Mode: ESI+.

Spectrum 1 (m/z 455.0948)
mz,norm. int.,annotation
279.0623,1.000,C15H12NaO4+
455.0950,0.596,precursor
280.0661,0.095,
72.0811,0.047,
Ion C21H20NaO10+, likely [M+Na]+ of C21H20O10; structure open. (p = 0.79). Retention 3.0 min.
Possible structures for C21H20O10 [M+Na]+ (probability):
- O=C1CC(c2ccccc2)Oc2cc(OC3OC(C(=O)O)C(O)C(O)C3O)cc(O)c21 (0.30)
- O=C(C=Cc1ccc(O)cc1)c1ccc(O)cc1OC1OC(C(=O)O)C(O)C(O)C1O (0.07)
- not listed (0.63)

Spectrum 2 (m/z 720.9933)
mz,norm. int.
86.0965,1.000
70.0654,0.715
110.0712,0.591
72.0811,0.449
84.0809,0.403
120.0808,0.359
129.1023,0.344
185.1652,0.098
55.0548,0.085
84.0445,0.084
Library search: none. Formula: undetermined. By mass alone: 129.1023 C6H13N2O+, 120.0808 C8H10N+, 110.0712 C5H8N3+, 86.0965 C5H12N+, 84.0809 C5H10N+, 84.0445 C4H6NO+, 72.0811 C4H10N+, 70.0654 C4H8N+, 55.0548 C4H7+. Often a marker: 120.0808 (phenylalanine immonium), 110.0712 (histidine immonium), 86.0965 (leucine or isoleucine immonium); isomers are possible. Retention 4.4 min.

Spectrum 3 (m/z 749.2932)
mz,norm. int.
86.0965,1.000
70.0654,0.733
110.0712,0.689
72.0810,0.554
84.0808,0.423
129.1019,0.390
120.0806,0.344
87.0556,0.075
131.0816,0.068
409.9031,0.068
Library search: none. Tentative formulas, best first: C27H49N4O20+ 0.22. By mass alone: 131.0816 C5H11N2O2+, 129.1019 C6H13N2O+, 120.0806 C8H10N+, 110.0712 C5H8N3+, 87.0556 C3H7N2O+, 86.0965 C5H12N+, 84.0808 C5H10N+, 72.0810 C4H10N+, 70.0654 C4H8N+. Often a marker: 120.0806 (phenylalanine immonium), 110.0712 (histidine immonium), 86.0965 (leucine or isoleucine immonium); isomers are possible. Retention 4.5 min.

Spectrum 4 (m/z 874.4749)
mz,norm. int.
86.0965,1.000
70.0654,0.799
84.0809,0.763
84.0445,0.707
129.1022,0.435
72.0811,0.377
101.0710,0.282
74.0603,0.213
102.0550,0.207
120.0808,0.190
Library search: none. Formula: undetermined. By mass alone: 129.1022 C6H13N2O+, 120.0808 C8H10N+, 102.0550 C4H8NO2+, 101.0710 C4H9N2O+, 86.0965 C5H12N+, 84.0809 C5H10N+, 84.0445 C4H6NO+, 74.0603 C3H8NO+, 72.0811 C4H10N+, 70.0654 C4H8N+. Often a marker: 120.0808 (phenylalanine immonium), 86.0965 (leucine or isoleucine immonium), 84.0809 (lysine or pipecolate immonium); isomers are possible. Retention 5.2 min.

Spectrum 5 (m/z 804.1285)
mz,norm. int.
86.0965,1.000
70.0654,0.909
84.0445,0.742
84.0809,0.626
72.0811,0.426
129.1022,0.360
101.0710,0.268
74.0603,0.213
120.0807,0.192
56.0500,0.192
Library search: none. Formula: undetermined. By mass alone: 129.1022 C6H13N2O+, 120.0807 C8H10N+, 101.0710 C4H9N2O+, 86.0965 C5H12N+, 84.0809 C5H10N+, 84.0445 C4H6NO+, 74.0603 C3H8NO+, 72.0811 C4H10N+, 70.0654 C4H8N+, 56.0500 C3H6N+. Often a marker: 120.0807 (phenylalanine immonium), 86.0965 (leucine or isoleucine immonium), 84.0809 (lysine or pipecolate immonium); isomers are possible. Retention 5.3 min.

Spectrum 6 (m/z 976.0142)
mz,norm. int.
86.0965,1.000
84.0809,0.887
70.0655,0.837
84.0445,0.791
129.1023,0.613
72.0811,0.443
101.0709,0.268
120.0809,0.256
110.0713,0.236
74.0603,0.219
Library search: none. Formula: undetermined. By mass alone: 129.1023 C6H13N2O+, 120.0809 C8H10N+, 110.0713 C5H8N3+, 101.0709 C4H9N2O+, 86.0965 C5H12N+, 84.0809 C5H10N+, 84.0445 C4H6NO+, 74.0603 C3H8NO+, 72.0811 C4H10N+, 70.0655 C4H8N+. Often a marker: 120.0809 (phenylalanine immonium), 110.0713 (histidine immonium), 86.0965 (leucine or isoleucine immonium); isomers are possible. Retention 5.3 min.

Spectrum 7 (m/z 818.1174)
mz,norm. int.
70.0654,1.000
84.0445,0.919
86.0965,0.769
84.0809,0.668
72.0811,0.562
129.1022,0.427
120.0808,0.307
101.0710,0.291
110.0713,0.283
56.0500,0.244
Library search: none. Formula: undetermined. By mass alone: 129.1022 C6H13N2O+, 120.0808 C8H10N+, 110.0713 C5H8N3+, 101.0710 C4H9N2O+, 86.0965 C5H12N+, 84.0809 C5H10N+, 84.0445 C4H6NO+, 72.0811 C4H10N+, 70.0654 C4H8N+, 56.0500 C3H6N+. Often a marker: 120.0808 (phenylalanine immonium), 110.0713 (histidine immonium), 84.0809 (lysine or pipecolate immonium); isomers are possible. Retention 5.3 min.

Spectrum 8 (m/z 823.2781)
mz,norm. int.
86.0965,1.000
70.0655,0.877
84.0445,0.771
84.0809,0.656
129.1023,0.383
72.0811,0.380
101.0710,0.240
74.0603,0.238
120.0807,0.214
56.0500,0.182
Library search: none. Formula: undetermined. By mass alone: 129.1023 C6H13N2O+, 120.0807 C8H10N+, 101.0710 C4H9N2O+, 86.0965 C5H12N+, 84.0809 C5H10N+, 84.0445 C4H6NO+, 74.0603 C3H8NO+, 72.0811 C4H10N+, 70.0655 C4H8N+, 56.0500 C3H6N+. Often a marker: 120.0807 (phenylalanine immonium), 86.0965 (leucine or isoleucine immonium), 84.0809 (lysine or pipecolate immonium); isomers are possible. Retention 5.4 min.

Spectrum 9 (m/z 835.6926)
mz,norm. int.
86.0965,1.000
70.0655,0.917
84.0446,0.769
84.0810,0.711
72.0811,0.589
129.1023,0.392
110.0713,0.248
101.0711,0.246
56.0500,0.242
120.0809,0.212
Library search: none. Formula: undetermined. By mass alone: 129.1023 C6H13N2O+, 120.0809 C8H10N+, 110.0713 C5H8N3+, 101.0711 C4H9N2O+, 86.0965 C5H12N+, 84.0810 C5H10N+, 84.0446 C4H6NO+, 72.0811 C4H10N+, 70.0655 C4H8N+, 56.0500 C3H6N+. Often a marker: 120.0809 (phenylalanine immonium), 110.0713 (histidine immonium), 86.0965 (leucine or isoleucine immonium); isomers are possible. Retention 5.6 min.

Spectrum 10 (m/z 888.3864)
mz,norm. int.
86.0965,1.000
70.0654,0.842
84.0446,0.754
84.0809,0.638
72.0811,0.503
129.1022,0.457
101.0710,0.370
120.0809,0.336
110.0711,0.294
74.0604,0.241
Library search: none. Formula: undetermined. By mass alone: 129.1022 C6H13N2O+, 120.0809 C8H10N+, 110.0711 C5H8N3+, 101.0710 C4H9N2O+, 86.0965 C5H12N+, 84.0809 C5H10N+, 84.0446 C4H6NO+, 74.0604 C3H8NO+, 72.0811 C4H10N+, 70.0654 C4H8N+. Often a marker: 120.0809 (phenylalanine immonium), 110.0711 (histidine immonium), 86.0965 (leucine or isoleucine immonium); isomers are possible. Retention 5.7 min.

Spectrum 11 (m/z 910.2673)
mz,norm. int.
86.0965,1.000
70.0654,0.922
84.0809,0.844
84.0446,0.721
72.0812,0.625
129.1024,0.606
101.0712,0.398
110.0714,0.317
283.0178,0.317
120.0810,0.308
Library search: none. Formula: undetermined. By mass alone: 129.1024 C6H13N2O+, 120.0810 C8H10N+, 110.0714 C5H8N3+, 101.0712 C4H9N2O+, 86.0965 C5H12N+, 84.0809 C5H10N+, 84.0446 C4H6NO+, 72.0812 C4H10N+, 70.0654 C4H8N+. Often a marker: 120.0810 (phenylalanine immonium), 110.0714 (histidine immonium), 84.0809 (lysine or pipecolate immonium); isomers are possible. Retention 5.7 min.

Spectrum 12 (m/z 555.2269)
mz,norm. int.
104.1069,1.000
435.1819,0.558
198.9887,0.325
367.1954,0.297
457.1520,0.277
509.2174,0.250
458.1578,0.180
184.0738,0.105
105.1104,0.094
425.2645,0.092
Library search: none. Formula: undetermined. By mass alone: 104.1069 C5H14NO+. Often a marker: 104.1069 (choline); isomers are possible. Retention 7.3 min.

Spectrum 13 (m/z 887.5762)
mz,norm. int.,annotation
184.0733,1.000,C5H15NO4P+
86.0964,0.881,C5H12N+
146.9816,0.852,
341.3051,0.669,C21H41O3+
95.0855,0.458,C7H11+
81.0699,0.406,C6H9+
67.0544,0.363,C5H7+
91.0543,0.339,C7H7+
57.0704,0.311,C4H9+
105.0700,0.297,C8H9+
Ion formula probably C46H84N2O12P+. Another ion of the same compound would help confirm this. (p = 0.69). Retention 8.3 min.

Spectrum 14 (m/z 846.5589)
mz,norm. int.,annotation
184.0734,1.000,C5H15NO4P+
86.0965,0.194,C5H12N+
146.9818,0.106,
124.9997,0.043,C2H6O4P+
A weak lead: PC 40:7;O2, C48H82NO10P, [M+H-H2O]+. (p = 0.66). Retention 8.6 min.

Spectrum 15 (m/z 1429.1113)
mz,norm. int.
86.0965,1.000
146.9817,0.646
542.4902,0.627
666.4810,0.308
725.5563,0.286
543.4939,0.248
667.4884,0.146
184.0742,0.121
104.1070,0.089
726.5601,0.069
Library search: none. Formula: undetermined. By mass alone: 104.1070 C5H14NO+, 86.0965 C5H12N+. Retention 8.7 min.
